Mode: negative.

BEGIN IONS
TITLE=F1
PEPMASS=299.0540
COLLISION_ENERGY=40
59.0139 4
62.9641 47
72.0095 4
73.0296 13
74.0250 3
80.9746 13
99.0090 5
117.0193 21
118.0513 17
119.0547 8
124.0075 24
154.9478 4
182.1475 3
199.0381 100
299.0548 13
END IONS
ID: Candidate ion formulas, none certain: C9H16O9P- (59% of fragment height). Under C9H16O9P-: main product ions: 199.0381 C5H12O6P-, 117.0193 C4H5O4-, 99.0090 C4H3O3-, 80.9746 H2O3P-, 73.0296 C3H5O2-. tR 8.5 min.

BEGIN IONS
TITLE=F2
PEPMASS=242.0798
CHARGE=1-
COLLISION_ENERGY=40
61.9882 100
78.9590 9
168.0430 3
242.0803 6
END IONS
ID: Candidate ion formulas, none certain: C7H17NO6P- (87% of fragment height). The spectrum may be mixed. tR 8.6 min.

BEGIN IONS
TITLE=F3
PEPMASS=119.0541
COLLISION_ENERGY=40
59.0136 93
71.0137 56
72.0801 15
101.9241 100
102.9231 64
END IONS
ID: No confident match or formula. The spectrum may be mixed. tR 8.6 min.

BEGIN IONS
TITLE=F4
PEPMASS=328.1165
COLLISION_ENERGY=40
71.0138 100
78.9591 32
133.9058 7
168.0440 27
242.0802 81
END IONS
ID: Candidate ion formulas, none certain: C11H23NO8P- (76% of fragment height). Under C11H23NO8P-: peaks explained: 242.0802 C7H17NO6P-, 168.0440 C4H11NO4P-, 78.9591 O3P-, 71.0138 C3H3O2-. tR 8.6 min.

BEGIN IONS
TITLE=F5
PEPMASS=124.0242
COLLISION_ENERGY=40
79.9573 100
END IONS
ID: Likely inorganic or metal-containing ion. The spectrum may be mixed. tR 8.6 min.

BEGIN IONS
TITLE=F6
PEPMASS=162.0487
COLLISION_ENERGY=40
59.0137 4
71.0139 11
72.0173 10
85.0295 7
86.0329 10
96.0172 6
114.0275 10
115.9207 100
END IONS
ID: Unassigned. tR 8.6 min.

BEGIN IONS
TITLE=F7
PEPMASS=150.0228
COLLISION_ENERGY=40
59.0137 4 C2H3O2- loss of C2H5NOS
60.0171 4
72.0172 4
79.9573 52
80.9652 100 HO3S- loss of C4H7N
124.9271 3
150.0230 72 precursor
END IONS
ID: Best ion formula, uncertain: C4H8NO3S-. tR 8.7 min.
Ranked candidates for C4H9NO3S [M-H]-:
- 0.30 S-Methyl-cysteine sulfoxide, C[S+]([O-])CC(N)C(=O)O
- 0.70 none of these

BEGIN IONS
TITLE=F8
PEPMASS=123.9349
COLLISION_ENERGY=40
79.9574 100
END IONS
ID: Likely inorganic or metal-containing ion. The spectrum may be mixed. tR 8.7 min.

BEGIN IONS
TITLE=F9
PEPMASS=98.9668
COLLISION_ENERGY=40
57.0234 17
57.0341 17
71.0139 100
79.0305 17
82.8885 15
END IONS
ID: Unknown. The spectrum may be mixed. tR 8.8 min.

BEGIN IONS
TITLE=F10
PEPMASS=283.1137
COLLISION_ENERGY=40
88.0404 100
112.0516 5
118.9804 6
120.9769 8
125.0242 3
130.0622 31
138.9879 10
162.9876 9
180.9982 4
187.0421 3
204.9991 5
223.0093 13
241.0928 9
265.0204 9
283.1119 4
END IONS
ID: No confident match or formula. The spectrum may be mixed. tR 8.8 min.

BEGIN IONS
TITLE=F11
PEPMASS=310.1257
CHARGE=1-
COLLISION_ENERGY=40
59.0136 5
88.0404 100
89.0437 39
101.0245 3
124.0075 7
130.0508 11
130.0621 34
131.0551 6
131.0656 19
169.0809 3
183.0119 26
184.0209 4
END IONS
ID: Precursor loses C6H12O6 to 130.0621. tR 8.8 min.

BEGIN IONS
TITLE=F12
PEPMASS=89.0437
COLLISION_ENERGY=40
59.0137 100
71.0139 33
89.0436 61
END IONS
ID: Best ion formula, uncertain: C3H6NO2-. The selected precursor is its M+1 isotope peak. The spectrum may be mixed. tR 8.8 min.

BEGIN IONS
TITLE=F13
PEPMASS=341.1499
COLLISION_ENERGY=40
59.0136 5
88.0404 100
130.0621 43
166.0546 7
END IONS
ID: Unknown. tR 8.8 min.

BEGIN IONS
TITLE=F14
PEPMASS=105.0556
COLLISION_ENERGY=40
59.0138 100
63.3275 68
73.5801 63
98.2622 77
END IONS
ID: Best ion formula, uncertain: C4H9O3-. Another ion of the same compound would help confirm this. Much of the strong signal is not assigned to this ion. tR 8.8 min.

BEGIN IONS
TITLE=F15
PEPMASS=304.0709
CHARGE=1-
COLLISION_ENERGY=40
79.9573 17
88.0405 4
124.0073 100 C2H6NO3S-
END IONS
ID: Best ion formula, uncertain: C8H18NO9S-. Another ion of the same compound would help confirm this. tR 8.8 min.

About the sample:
Acquired on: Thermo Q Exactive HF-X Orbitrap
Method: negative ion data-dependent MS/MS
Run type: pooled QC
This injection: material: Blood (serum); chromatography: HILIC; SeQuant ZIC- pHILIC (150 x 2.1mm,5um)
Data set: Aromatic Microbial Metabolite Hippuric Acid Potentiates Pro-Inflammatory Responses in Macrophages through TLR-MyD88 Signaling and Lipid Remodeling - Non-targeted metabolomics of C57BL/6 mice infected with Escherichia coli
